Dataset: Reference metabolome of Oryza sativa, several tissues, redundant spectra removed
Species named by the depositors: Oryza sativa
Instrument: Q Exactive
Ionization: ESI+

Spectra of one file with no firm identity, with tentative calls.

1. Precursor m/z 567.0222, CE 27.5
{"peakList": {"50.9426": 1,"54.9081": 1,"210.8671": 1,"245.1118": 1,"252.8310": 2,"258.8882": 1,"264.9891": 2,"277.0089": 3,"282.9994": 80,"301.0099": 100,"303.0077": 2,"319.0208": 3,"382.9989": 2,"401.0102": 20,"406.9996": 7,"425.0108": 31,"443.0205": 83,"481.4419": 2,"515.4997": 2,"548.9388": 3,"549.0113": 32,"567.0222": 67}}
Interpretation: Ranked ion formulas (unconfirmed): C17H15N2O20+ (81% of fragment height). Neutral losses: H2O to 549.0113.

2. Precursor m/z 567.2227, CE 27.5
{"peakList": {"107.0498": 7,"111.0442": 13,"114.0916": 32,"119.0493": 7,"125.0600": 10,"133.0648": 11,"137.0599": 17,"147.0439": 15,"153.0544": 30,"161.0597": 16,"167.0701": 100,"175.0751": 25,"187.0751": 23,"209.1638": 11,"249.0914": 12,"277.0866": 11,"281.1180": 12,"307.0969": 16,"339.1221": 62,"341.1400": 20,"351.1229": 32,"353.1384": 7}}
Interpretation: Best ion formula, uncertain: C31H35O10+.
Peak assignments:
  107.0498 C7H7O+
  111.0442 C6H7O2+
  119.0493 C8H7O+
  125.0600 C7H9O2+
  133.0648 C9H9O+
  137.0599 C8H9O2+
  147.0439 C9H7O2+
  153.0544 C8H9O3+
  161.0597 C10H9O2+
  167.0701 C9H11O3+
  175.0751 C11H11O2+
  187.0751 C12H11O2+
  249.0914 C17H13O2+
  277.0866 C18H13O3+
  281.1180 C18H17O3+
  307.0969 C19H15O4+
  339.1221 C20H19O5+
  341.1400 C20H21O5+
  351.1229 C21H19O5+
  353.1384 C21H21O5+

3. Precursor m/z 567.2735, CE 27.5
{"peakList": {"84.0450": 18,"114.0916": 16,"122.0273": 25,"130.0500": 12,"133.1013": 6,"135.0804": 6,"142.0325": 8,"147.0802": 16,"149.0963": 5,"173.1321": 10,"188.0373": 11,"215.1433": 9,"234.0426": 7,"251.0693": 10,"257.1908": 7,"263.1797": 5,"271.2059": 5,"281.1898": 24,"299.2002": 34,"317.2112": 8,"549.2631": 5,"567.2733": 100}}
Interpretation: Best ion formula, uncertain: C28H43N2O8S+.
Peak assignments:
  84.0450 C4H6NO+
  114.0916 C6H12NO+
  122.0273 C3H8NO2S+
  130.0500 C5H8NO3+
  133.1013 C10H13+
  135.0804 C9H11O+
  142.0325 C6H8NOS+
  147.0802 C10H11O+
  149.0963 C10H13O+
  173.1321 C13H17+
  188.0373 C7H10NO3S+
  215.1433 C15H19O+
  251.0693 C8H15N2O5S+
  257.1908 C18H25O+
  271.2059 C19H27O+
  299.2002 C20H27O2+
  317.2112 C20H29O3+
  549.2631 C28H41N2O7S+ (loss of H2O)
  567.2733 precursor

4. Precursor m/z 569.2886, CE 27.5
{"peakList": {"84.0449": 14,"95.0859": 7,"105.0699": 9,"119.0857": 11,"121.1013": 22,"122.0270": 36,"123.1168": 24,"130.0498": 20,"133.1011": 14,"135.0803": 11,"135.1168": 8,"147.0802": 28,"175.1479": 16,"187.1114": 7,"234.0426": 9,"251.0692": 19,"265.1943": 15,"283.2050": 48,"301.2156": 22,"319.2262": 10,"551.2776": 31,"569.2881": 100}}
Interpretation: Likely formula C28H44N2O8S ([M+H]+, ion C28H45N2O8S+).
Peak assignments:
  84.0449 C4H6NO+
  95.0859 C7H11+
  105.0699 C8H9+
  119.0857 C9H11+
  121.1013 C9H13+
  122.0270 C3H8NO2S+
  123.1168 C9H15+
  130.0498 C5H8NO3+
  133.1011 C10H13+
  135.0803 C9H11O+
  135.1168 C10H15+
  147.0802 C10H11O+
  175.1479 C13H19+
  187.1114 C13H15O+
  251.0692 C8H15N2O5S+
  283.2050 C20H27O+
  301.2156 C20H29O2+
  319.2262 C20H31O3+
  551.2776 C28H43N2O7S+ (loss of H2O)
  569.2881 precursor
Chance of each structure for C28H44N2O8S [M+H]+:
  0.50 leukotriene F4, CCCCCC=CCC=CC=CC=CC(SCC(NC(=O)CCC(N)C(=O)O)C(=O)O)C(O)CCCC(=O)O
  0.11 CCCCCC=CCC=CC=CC=CC(NC(CCC(=O)SCC(N)C(=O)O)C(=O)O)C(O)CCCC(=O)O
  0.05 CCCCCC=CCC=CC=CC=CC(SCC(N)C(=O)NC(CCC(=O)O)C(=O)O)C(O)CCCC(=O)O
  0.34 not listed

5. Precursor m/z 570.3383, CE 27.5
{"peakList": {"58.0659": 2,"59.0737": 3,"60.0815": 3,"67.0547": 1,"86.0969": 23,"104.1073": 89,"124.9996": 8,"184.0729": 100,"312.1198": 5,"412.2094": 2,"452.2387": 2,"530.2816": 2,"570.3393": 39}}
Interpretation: Ranked ion formulas (unconfirmed): C26H53NO10P+ (89% of fragment height). Small ions: 104.1073 C5H14NO+, 86.0969 C5H12N+. Possible markers: 104.1073 (choline).

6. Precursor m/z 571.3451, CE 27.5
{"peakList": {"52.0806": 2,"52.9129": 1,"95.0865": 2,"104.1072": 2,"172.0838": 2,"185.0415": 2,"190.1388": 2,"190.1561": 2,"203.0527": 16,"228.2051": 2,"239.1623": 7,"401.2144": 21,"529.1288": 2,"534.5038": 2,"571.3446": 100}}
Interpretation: Best ion formula, uncertain: C28H52NaO10+.
Peak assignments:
  95.0865 C7H11+
  185.0415 C6H10NaO5+
  203.0527 C6H12NaO6+
  239.1623 C12H24NaO3+
  401.2144 C18H34NaO8+
  571.3446 precursor

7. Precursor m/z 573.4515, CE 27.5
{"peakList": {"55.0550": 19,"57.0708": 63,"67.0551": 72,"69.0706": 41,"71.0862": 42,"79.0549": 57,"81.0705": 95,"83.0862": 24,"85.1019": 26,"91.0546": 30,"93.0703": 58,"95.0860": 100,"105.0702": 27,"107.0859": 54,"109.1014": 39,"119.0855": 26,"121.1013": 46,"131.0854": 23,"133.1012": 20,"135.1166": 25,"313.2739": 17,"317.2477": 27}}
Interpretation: Small ions: 135.1166 C10H15+, 133.1012 C10H13+, 131.0854 C10H11+, 121.1013 C9H13+, 119.0855 C9H11+, 109.1014 C8H13+, 107.0859 C8H11+, 105.0702 C8H9+, 95.0860 C7H11+, 93.0703 C7H9+, 91.0546 C7H7+, 85.1019 C6H13+, 83.0862 C6H11+, 81.0705 C6H9+, 79.0549 C6H7+, 71.0862 C5H11+, 69.0706 C5H9+. Possible markers: 91.0546 (benzyl or tropylium).

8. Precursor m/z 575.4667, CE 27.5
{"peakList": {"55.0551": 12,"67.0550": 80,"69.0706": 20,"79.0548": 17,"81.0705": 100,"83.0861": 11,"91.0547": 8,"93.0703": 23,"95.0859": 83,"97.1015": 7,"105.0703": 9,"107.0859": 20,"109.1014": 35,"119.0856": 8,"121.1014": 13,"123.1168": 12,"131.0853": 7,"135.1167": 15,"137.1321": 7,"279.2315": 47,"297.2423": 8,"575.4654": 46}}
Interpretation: Best ion formula, uncertain: C36H63O5+.
Peak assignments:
  55.0551 C4H7+
  67.0550 C5H7+
  69.0706 C5H9+
  79.0548 C6H7+
  81.0705 C6H9+
  83.0861 C6H11+
  91.0547 C7H7+
  93.0703 C7H9+
  95.0859 C7H11+
  97.1015 C7H13+
  105.0703 C8H9+
  107.0859 C8H11+
  109.1014 C8H13+
  119.0856 C9H11+
  121.1014 C9H13+
  123.1168 C9H15+
  131.0853 C10H11+
  135.1167 C10H15+
  137.1321 C10H17+
  279.2315 C18H31O2+
  297.2423 C18H33O3+
  575.4654 precursor

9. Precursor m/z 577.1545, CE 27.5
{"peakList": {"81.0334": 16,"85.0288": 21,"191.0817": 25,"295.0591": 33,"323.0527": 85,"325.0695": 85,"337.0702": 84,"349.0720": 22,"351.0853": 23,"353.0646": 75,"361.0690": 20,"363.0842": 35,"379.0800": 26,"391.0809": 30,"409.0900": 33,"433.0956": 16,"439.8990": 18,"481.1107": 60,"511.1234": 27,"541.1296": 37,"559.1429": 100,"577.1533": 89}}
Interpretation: The ion is C27H29O14+.
Peak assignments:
  81.0334 C5H5O+
  85.0288 C4H5O2+
  295.0591 C17H11O5+
  325.0695 C18H13O6+
  337.0702 C19H13O6+
  349.0720 C20H13O6+
  351.0853 C20H15O6+
  353.0646 C19H13O7+
  379.0800 C21H15O7+
  511.1234 C26H23O11+ (loss of CH6O3)
  559.1429 C27H27O13+ (loss of H2O)
  577.1533 precursor
Chance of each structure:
  0.30 Vicenin 2, O=c1cc(-c2ccc(O)cc2)oc2c(C3OC(CO)C(O)C(O)C3O)c(O)c(C3OC(CO)C(O)C(O)C3O)c(O)c12 as [M+H-H2O]+
  0.04 O=c1c(-c2ccc(O)cc2)coc2c(C3OC(CO)C(O)C(O)C3O)c(O)c(C3OC(CO)C(O)C(O)C3O)c(O)c12 as [M+H-H2O]+
  0.03 CC(=O)OC1C(c2c(O)c(C3OCC(O)C(O)C3O)c3oc(-c4ccc(O)cc4)cc(=O)c3c2O)OC(CO)C1O as [M+H]+ (in silico)
  0.63 not listed

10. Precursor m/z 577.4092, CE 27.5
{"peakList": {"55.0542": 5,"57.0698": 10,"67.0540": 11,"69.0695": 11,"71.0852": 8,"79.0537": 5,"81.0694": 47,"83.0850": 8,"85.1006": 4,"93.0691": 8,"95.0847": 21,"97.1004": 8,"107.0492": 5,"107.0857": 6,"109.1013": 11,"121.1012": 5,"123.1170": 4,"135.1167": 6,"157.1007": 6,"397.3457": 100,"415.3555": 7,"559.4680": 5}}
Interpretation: Ranked ion formulas (unconfirmed): C34H57O7+ (78% of fragment height). Top candidate: [M+H]+ of C34H56O7. Assuming C34H57O7+: peaks explained: 397.3457 C28H45O+, 157.1007 C12H13+, 135.1167 C10H15+, 123.1170 C9H15+, 121.1012 C9H13+, 109.1013 C8H13+, 107.0857 C8H11+, 107.0492 C7H7O+, 97.1004 C7H13+, 95.0847 C7H11+, 93.0691 C7H9+, 85.1006 C6H13+, 83.0850 C6H11+, 81.0694 C6H9+, 79.0537 C6H7+, 71.0852 C5H11+, 69.0695 C5H9+, 67.0540 C5H7+, 57.0698 C4H9+, 55.0542 C4H7+. Neutral losses: C6H12O6 to 397.3457.

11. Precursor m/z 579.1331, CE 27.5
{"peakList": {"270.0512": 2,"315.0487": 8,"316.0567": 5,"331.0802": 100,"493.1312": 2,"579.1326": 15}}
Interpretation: Likely tricin 7-(6-malonylglucoside), COc1cc(-c2cc(=O)c3c(O)cc(OC4OC(COC(=O)CC(=O)O)C(O)C(O)C4O)cc3o2)cc(OC)c1O or a close isomer (C26H26O15, [M+H]+). Class: Flavonoids.
Peak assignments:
  331.0802 C17H15O7+
  579.1326 precursor
Chance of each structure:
  0.19 COc1cc(-c2[o+]c3cc(O)cc(O)c3cc2OC2OC(COC(=O)CC(=O)O)C(O)C(O)C2O)cc(OC)c1O as [M]+
  0.10 tricin 7-(6-malonylglucoside), COc1cc(-c2cc(=O)c3c(O)cc(OC4OC(COC(=O)CC(=O)O)C(O)C(O)C4O)cc3o2)cc(OC)c1O as [M+H]+
  0.71 not listed

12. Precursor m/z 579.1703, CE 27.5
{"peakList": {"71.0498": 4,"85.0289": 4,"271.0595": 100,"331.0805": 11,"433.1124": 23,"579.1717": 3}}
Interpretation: [M+H]+ of C27H30O14; a weak lead is Rhoifolin, CC1OC(OC2C(Oc3cc(O)c4c(=O)cc(-c5ccc(O)cc5)oc4c3)OC(CO)C(O)C2O)C(O)C(O)C1O or something close to it.
Peak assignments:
  85.0289 C4H5O2+
  271.0595 C15H11O5+
  331.0805 C17H15O7+
  433.1124 C21H21O10+
  579.1717 precursor
Chance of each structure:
  0.34 Rhoifolin, CC1OC(OC2C(Oc3cc(O)c4c(=O)cc(-c5ccc(O)cc5)oc4c3)OC(CO)C(O)C2O)C(O)C(O)C1O as [M+H]+
  0.14 Isorhoifolin, CC1OC(OCC2OC(Oc3cc(O)c4c(=O)cc(-c5ccc(O)cc5)oc4c3)C(O)C(O)C2O)C(O)C(O)C1O as [M+H]+
  0.06 pelargonidin-3-O-rutinoside, CC1OC(OCC2OC(Oc3cc4c(O)cc(O)cc4[o+]c3-c3ccc(O)cc3)C(O)C(O)C2O)C(O)C(O)C1O as [M]+
  0.46 not listed

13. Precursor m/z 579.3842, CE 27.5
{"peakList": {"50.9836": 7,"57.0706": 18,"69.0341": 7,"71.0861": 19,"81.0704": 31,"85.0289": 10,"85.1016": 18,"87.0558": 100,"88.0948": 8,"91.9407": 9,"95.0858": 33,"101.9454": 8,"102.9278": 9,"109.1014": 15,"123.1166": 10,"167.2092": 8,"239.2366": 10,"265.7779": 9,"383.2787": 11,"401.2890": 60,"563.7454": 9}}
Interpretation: Ranked ion formulas (unconfirmed): C28H55N2O10+ (75% of fragment height). Small ions: 123.1166 C9H15+, 109.1014 C8H13+, 95.0858 C7H11+, 87.0558 C3H7N2O+, 85.1016 C6H13+, 85.0289 C4H5O2+, 81.0704 C6H9+, 71.0861 C5H11+, 69.0341 C4H5O+, 57.0706 C4H9+.

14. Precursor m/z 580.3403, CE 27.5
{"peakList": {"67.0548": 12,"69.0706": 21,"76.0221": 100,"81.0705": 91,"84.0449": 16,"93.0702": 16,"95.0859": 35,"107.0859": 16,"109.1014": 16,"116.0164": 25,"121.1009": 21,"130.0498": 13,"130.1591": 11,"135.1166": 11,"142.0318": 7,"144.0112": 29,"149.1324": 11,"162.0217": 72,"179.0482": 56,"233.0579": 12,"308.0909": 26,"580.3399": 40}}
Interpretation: Likely formula C30H49N3O6S ([M+H]+, ion C30H50N3O6S+). Class: Carboxylic acids and derivatives.
Peak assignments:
  67.0548 C5H7+
  69.0706 C5H9+
  76.0221 C2H6NS+
  81.0705 C6H9+
  84.0449 C4H6NO+
  93.0702 C7H9+
  95.0859 C7H11+
  107.0859 C8H11+
  109.1014 C8H13+
  116.0164 C4H6NOS+
  121.1009 C9H13+
  130.0498 C5H8NO3+
  130.1591 C8H20N+
  135.1166 C10H15+
  142.0318 C6H8NOS+
  144.0112 C5H6NO2S+
  149.1324 C11H17+
  162.0217 C5H8NO3S+
  179.0482 C5H11N2O3S+
  580.3399 precursor
Chance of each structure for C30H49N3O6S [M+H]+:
  0.47 CC(C)=CCCC(C)=CCCC(C)=CCCC(C)=CCSCC(NC(=O)CCC(N)C(=O)O)C(=O)NCC(=O)O
  0.14 CC(C)=CCCC(C)=CCCC(C)=CCCC(C)=CCNC(CCC(=O)NC(CS)C(=O)NCC(=O)O)C(=O)O
  0.39 not listed

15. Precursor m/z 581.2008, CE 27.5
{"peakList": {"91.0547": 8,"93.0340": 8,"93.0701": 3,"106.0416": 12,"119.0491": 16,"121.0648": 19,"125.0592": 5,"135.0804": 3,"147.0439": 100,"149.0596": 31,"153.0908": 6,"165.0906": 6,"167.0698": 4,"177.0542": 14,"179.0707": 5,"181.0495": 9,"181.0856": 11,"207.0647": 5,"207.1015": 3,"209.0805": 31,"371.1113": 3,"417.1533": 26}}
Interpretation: Best ion formula, uncertain: C31H33O11+.
Peak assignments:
  91.0547 C7H7+
  93.0340 C6H5O+
  106.0416 C7H6O+•
  119.0491 C8H7O+
  121.0648 C8H9O+
  125.0592 C7H9O2+
  147.0439 C9H7O2+
  149.0596 C9H9O2+
  153.0908 C9H13O2+
  165.0906 C10H13O2+
  167.0698 C9H11O3+
  177.0542 C10H9O3+
  179.0707 C10H11O3+
  181.0495 C9H9O4+
  181.0856 C10H13O3+
  207.0647 C11H11O4+
  209.0805 C11H13O4+
  417.1533 C22H25O8+
